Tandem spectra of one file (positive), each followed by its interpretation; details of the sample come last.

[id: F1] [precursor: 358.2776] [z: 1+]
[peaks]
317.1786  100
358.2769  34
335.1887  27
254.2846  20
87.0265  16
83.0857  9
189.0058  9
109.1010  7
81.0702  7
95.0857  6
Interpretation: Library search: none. Formula: undetermined. By mass alone: 109.1010 C8H13+, 95.0857 C7H11+, 83.0857 C6H11+, 81.0702 C6H9+. RT 7.5 min.

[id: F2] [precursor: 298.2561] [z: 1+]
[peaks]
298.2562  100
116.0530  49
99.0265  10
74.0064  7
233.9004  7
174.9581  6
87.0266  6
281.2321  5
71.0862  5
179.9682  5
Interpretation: C18H36NS+; most likely C18H35NS as [M+H]+. No structure assigned. RT 9.4 min.
Assigned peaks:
71.0862 C5H11+
74.0064 C2H4NS+
87.0266 C4H7S+
99.0265 C5H7S+
116.0530 C5H10NS+
298.2562 C18H36NS+ (precursor)

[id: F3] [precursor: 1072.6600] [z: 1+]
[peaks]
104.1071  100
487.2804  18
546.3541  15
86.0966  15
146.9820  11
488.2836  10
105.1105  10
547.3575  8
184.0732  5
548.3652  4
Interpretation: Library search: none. Formula: undetermined. By mass alone: 104.1071 C5H14NO+, 86.0966 C5H12N+. Commonly read as 104.1071 (choline), though other structures fit. RT 6.9 min.

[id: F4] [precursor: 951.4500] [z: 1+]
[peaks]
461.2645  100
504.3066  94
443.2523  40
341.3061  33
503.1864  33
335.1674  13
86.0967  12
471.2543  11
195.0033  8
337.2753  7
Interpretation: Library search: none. Formula: undetermined. By mass alone: 86.0967 C5H12N+. RT 6.8 min.

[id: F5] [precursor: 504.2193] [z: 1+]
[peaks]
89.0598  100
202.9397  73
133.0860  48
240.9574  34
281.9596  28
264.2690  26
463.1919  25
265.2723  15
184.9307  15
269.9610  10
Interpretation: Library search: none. Formula: undetermined. By mass alone: 133.0860 C6H13O3+, 89.0598 C4H9O2+. Commonly read as 133.0860 (polyethylene glycol unit), 89.0598 (polyethylene glycol unit), though other structures fit. RT 7.6 min.

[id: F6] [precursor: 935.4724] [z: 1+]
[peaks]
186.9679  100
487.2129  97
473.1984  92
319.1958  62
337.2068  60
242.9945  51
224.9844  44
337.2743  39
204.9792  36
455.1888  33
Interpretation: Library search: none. Formula: undetermined. RT 6.8 min.

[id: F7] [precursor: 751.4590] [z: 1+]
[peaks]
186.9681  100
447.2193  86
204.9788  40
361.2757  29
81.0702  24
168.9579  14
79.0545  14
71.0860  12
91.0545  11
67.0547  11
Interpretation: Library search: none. Formula: undetermined. By mass alone: 91.0545 C7H7+, 81.0702 C6H9+, 79.0545 C6H7+, 71.0860 C5H11+, 67.0547 C5H7+. RT 7.8 min.

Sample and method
Sample origin: Mus musculus
Acquired on: Q Exactive
Study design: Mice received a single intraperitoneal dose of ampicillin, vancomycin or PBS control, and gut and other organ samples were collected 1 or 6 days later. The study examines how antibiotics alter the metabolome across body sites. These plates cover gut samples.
Extract: methanol-water (1:1)
Method: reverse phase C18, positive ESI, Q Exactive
Project: ABX 3D Mouse Plates 1-16
Repository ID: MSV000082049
